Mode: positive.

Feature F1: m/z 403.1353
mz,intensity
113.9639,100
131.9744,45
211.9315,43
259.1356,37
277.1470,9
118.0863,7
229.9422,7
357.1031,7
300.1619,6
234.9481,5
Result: Reads as iron adduct ion (FeC16H31N2O4S+). (p = 0.83). Observed at 594 s.

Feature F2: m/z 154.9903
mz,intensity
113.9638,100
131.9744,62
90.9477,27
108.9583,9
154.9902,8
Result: Likely inorganic or metal-containing ion. (p = 0.80). Observed at 597 s.

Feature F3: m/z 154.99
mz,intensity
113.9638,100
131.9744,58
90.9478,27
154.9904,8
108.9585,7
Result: Likely inorganic or metal-containing ion. (p = 0.80). Observed at 602 s.

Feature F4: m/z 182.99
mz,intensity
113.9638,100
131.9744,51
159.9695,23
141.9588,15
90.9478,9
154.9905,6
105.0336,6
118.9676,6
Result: Likely inorganic or metal-containing ion. (p = 0.80). Observed at 607 s.

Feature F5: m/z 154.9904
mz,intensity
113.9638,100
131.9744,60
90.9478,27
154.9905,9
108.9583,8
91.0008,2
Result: Likely inorganic or metal-containing ion. (p = 0.80). Observed at 608 s.

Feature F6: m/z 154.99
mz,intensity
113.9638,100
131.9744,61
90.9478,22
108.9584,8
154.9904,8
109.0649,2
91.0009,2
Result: Likely inorganic or metal-containing ion. (p = 0.80). Observed at 617 s.

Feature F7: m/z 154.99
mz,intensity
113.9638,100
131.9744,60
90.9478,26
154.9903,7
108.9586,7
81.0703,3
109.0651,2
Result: Reads as iron adduct ion (FeC4H7N2O+). (p = 0.92). Observed at 624 s.

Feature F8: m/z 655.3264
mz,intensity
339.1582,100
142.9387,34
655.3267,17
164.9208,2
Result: No annotation. Observed at 644 s.

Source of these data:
Mass spectrometer: Q-Exactive
Study design: Untargeted metabolomics of dissolved organic matter from cultures of five Pseudo-nitzschia species and from coastal seawater samples. Cultures were sampled as filtered (DOM) or unfiltered material, alongside culture medium and procedure blanks.
Run type: blank
Dataset: Pseudonitzschia Metabolomes
